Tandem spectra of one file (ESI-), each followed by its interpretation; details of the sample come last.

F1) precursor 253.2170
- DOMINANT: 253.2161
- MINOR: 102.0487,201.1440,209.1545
Ion C16H29O2-, likely [M-H]- of C16H30O2; structure open. RT 1308 s. CE 30.

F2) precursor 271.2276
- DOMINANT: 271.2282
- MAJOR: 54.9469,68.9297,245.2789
Best ion formula, uncertain: C16H31O3-. This ion alone may not settle the call. The spectrum may be mixed. RT 1308 s. CE 30.

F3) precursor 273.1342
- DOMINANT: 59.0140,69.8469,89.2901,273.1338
Best ion formula, uncertain: C13H21O6-. This scan alone may not settle the call. RT 1309 s. CE 30.

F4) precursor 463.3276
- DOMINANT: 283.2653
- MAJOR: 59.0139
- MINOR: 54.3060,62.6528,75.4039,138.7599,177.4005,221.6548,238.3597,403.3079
Losses from the precursor: C2H4O2 to 403.3079, C6H12O6 to 283.2653. Best ion formula, uncertain: C24H47O8-. This ion alone may not settle the call. RT 1309 s. CE 30.

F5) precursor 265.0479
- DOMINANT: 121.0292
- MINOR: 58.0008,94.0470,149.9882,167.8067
Tentative formulas, best first: C9H14O7P- (score 0.83, explains 41%). Top candidate: [M-H]- of C9H15O7P. RT 1309 s. CE 30.

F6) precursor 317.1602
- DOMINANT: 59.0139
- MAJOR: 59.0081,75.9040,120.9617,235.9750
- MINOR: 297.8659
Best ion formula, uncertain: C15H25O7-. This scan alone may not settle the call. Some main peaks are unassigned, so the spectrum may be mixed. RT 1310 s. CE 30.

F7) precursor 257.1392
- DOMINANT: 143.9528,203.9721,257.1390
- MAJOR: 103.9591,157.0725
Best ion formula, uncertain: C13H21O5-. This ion alone may not settle the call. The spectrum may be mixed. RT 1310 s. CE 30.

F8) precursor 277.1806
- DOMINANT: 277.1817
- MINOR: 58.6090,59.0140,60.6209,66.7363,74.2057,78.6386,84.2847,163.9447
Best ion formula, uncertain: C17H25O3-. This scan alone may not settle the call. RT 1310 s. CE 30.

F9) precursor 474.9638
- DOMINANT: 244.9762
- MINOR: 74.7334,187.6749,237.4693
Likely inorganic or metal-containing ion. This scan alone may not settle the call. (p = 0.78). RT 1311 s. CE 30.

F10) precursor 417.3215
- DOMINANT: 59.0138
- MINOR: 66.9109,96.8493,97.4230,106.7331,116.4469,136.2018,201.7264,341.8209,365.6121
Composition C23H45O6-; not identified further. (p = 0.98). RT 1311 s. CE 30.

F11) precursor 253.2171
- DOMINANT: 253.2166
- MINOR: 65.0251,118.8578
Best ion formula, uncertain: C16H29O2-. This scan alone may not settle the call. RT 1313 s. CE 30.

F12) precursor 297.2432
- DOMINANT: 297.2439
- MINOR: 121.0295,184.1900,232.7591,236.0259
Best ion formula, uncertain: C18H33O3-. The spectrum may be mixed. RT 1313 s. CE 30.

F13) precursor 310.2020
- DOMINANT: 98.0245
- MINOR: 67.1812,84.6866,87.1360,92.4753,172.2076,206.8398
Best ion formula, uncertain: C17H28NO4-. RT 1314 s. CE 30.

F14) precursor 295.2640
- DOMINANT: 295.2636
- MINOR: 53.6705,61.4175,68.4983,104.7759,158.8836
Best ion formula, uncertain: C19H35O2-. This scan alone may not settle the call. RT 1314 s. CE 30.

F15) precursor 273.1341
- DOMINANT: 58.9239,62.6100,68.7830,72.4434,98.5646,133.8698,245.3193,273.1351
Best ion formula, uncertain: C13H21O6-. This scan alone may not settle the call. Some main peaks are unassigned, so the spectrum may be mixed. RT 1314 s. CE 30.

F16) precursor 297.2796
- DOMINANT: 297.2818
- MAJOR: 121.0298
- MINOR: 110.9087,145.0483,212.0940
Best ion formula, uncertain: C19H37O2-. The spectrum may be mixed. RT 1315 s. CE 30.

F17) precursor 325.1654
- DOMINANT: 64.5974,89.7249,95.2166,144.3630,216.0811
Best ion formula, uncertain: C17H25O6-. This scan alone may not settle the call. Some main peaks are unassigned, so the spectrum may be mixed. The spectrum may be mixed. RT 1315 s. CE 30.

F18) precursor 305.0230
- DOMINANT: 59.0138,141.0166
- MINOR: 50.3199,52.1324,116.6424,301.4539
Reads as salt cluster ion (C8H12O8Na3-). (p = 0.97) The spectrum may be mixed. RT 1316 s. CE 30.

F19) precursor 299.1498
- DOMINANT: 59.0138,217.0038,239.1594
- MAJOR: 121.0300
Best ion formula, uncertain: C15H23O6-. This scan alone may not settle the call. The spectrum may be mixed. RT 1316 s. CE 30.

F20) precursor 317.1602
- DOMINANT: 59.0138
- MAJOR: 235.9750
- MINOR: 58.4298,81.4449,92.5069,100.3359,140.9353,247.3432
Best ion formula, uncertain: C15H25O7-. This scan alone may not settle the call. Some main peaks are unassigned, so the spectrum may be mixed. RT 1316 s. CE 30.

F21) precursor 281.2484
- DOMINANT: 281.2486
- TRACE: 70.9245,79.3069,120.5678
Best ion formula, uncertain: C18H33O2-. This scan alone may not settle the call. RT 1317 s. CE 30.

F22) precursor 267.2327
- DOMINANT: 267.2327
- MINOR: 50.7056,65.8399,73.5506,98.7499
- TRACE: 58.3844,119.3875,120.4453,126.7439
Best ion formula, uncertain: C17H31O2-. This scan alone may not settle the call. RT 1317 s. CE 30.

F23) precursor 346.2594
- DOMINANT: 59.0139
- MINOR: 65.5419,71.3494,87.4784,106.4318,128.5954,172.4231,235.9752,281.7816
Composition C18H36NO5-; not identified further. (p = 0.97). RT 1317 s. CE 30.

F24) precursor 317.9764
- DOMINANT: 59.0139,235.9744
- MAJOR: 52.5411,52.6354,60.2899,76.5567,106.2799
Reads as salt cluster ion (C6H11NO8PNaK-). (p = 0.95). RT 1318 s. CE 30.

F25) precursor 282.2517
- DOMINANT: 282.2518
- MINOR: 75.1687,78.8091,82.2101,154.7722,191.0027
Best ion formula, uncertain: C18H33O2-. What was isolated is the M+1 isotope of that ion. RT 1318 s. CE 30.

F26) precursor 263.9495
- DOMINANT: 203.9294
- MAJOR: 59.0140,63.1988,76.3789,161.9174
Likely inorganic or metal-containing ion. (p = 0.80). RT 1318 s. CE 30.

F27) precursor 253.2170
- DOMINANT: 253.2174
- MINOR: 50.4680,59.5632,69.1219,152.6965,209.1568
Best ion formula, uncertain: C16H29O2-. This scan alone may not settle the call. RT 1318 s. CE 30.

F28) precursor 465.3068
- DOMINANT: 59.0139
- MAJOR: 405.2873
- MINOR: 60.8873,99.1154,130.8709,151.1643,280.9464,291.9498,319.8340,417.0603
Losses from the precursor: C2H4O2 to 405.2873. RT 1318 s. CE 30.

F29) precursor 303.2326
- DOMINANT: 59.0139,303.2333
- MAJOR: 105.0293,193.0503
Best ion formula, uncertain: C20H31O2-. (p = 0.68). RT 1318 s. CE 30.

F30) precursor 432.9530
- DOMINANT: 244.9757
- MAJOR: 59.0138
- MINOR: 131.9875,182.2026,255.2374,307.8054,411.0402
Likely inorganic or metal-containing ion. This scan alone may not settle the call. (p = 0.78). RT 1320 s. CE 30.

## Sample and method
Organism or sample type: Caenorhabditis elegans
MS platform: Thermo Orbitrap ID-X Tribrid
Preparation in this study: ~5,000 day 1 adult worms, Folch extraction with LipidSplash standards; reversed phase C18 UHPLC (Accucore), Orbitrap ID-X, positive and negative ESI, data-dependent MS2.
Genotype: wild type
Medium: NGM plates with OP50, 51 mM NaCl
Time: day 1 adult
Material: whole worms (day 1 adults)
Method: negative mode lipidomics, C18
Study: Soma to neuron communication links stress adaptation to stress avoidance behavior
